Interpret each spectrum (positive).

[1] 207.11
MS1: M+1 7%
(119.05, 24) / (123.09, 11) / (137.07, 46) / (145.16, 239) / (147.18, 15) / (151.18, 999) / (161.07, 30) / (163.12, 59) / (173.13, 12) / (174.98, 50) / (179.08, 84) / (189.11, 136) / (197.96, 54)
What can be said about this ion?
Composition C11H15N2O2+; not identified further. Another ion of the same compound would help confirm this. RT = 14.5 min Energy setting: 35.

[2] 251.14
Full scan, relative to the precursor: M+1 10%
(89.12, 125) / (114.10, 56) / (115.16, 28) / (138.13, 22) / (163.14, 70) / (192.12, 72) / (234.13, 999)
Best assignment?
Best ion formula, uncertain: C13H19N2O3+. This scan alone may not settle the call. RT = 14.8 min Energy setting: 35.

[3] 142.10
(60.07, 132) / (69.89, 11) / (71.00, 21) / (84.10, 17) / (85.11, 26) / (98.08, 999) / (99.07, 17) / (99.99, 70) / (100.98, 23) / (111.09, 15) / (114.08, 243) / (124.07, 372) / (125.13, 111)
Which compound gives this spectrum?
Best ion formula, uncertain: C6H12N3O+. This scan alone may not settle the call. RT = 14.5 min Energy setting: 35.

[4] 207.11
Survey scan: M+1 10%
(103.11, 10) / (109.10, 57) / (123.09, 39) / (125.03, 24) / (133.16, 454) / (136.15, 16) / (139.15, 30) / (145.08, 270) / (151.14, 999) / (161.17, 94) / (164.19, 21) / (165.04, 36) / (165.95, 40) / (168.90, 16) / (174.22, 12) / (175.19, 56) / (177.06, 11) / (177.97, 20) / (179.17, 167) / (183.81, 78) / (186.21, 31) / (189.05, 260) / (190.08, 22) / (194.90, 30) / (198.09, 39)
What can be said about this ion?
Composition C11H15N2O2+; not identified further. Another ion of the same compound would help confirm this. RT = 14.4 min Energy setting: 35.

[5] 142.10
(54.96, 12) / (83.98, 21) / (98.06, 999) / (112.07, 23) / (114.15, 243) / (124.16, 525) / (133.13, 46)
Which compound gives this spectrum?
Best ion formula, uncertain: C6H12N3O+. This scan alone may not settle the call. RT = 14.7 min Energy setting: 35.

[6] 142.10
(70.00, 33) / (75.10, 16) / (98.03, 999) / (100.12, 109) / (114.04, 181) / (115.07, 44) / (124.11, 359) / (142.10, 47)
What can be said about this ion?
Best ion formula, uncertain: C6H12N3O+. This scan alone may not settle the call. RT = 14.8 min Energy setting: 35.

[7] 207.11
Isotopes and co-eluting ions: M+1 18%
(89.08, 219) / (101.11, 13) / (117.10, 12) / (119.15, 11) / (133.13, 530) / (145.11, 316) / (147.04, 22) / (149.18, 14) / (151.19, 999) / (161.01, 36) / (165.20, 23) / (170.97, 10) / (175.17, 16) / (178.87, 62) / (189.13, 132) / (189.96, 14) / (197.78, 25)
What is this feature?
Best ion formula, uncertain: C11H15N2O2+. Another ion of the same compound would help confirm this. RT = 14.5 min Energy setting: 35.

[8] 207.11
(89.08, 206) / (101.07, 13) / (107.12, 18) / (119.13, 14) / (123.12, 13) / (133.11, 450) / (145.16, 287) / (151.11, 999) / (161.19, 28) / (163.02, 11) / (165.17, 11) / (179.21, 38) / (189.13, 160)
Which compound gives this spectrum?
Best ion formula, uncertain: C11H15N2O2+. Another ion of the same compound would help confirm this. RT = 14.6 min Energy setting: 35.

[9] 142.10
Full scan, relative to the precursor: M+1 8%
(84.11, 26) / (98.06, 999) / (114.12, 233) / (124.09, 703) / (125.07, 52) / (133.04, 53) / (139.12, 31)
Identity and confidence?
Best ion formula, uncertain: C6H12N3O+. This scan alone may not settle the call. RT = 14.7 min Energy setting: 35.

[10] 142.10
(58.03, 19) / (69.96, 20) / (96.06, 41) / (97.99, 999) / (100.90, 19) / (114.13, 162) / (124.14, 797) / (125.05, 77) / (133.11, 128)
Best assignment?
Best ion formula, uncertain: C6H12N3O+. This scan alone may not settle the call. RT = 14.6 min Energy setting: 35.

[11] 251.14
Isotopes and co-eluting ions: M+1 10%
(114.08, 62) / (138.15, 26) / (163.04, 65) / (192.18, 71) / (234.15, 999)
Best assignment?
Best ion formula, uncertain: C13H19N2O3+. This scan alone may not settle the call. RT = 14.8 min Energy setting: 35.

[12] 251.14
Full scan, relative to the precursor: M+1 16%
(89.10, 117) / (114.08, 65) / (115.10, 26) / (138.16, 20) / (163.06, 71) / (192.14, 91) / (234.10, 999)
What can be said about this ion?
Best ion formula, uncertain: C13H19N2O3+. This scan alone may not settle the call. RT = 14.8 min Energy setting: 35.

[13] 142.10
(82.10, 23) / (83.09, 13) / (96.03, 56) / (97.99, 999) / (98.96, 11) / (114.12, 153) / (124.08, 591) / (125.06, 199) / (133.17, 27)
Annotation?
Best ion formula, uncertain: C6H12N3O+. This scan alone may not settle the call. RT = 14.6 min Energy setting: 35.

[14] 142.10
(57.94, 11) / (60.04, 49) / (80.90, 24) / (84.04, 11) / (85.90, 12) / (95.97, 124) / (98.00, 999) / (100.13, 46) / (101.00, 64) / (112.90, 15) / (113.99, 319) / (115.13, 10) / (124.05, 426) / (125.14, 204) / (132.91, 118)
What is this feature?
Best ion formula, uncertain: C6H12N3O+. This scan alone may not settle the call. RT = 14.7 min Energy setting: 35.

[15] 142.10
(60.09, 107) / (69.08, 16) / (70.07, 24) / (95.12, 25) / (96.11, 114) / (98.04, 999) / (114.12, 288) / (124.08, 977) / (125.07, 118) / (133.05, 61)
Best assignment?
Best ion formula, uncertain: C6H12N3O+. This scan alone may not settle the call. RT = 14.6 min Energy setting: 35.

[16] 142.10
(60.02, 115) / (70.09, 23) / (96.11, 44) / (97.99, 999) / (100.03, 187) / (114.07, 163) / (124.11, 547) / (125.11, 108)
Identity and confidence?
Best ion formula, uncertain: C6H12N3O+. This scan alone may not settle the call. RT = 14.6 min Energy setting: 35.

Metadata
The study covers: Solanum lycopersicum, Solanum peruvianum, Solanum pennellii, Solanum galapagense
Acquired on: LTQ-FT (Thermo Fisher Scientific)
Sample: cultivar: LA1589; organism: Solanum pimpinellifolium; tissue: fruit
Project: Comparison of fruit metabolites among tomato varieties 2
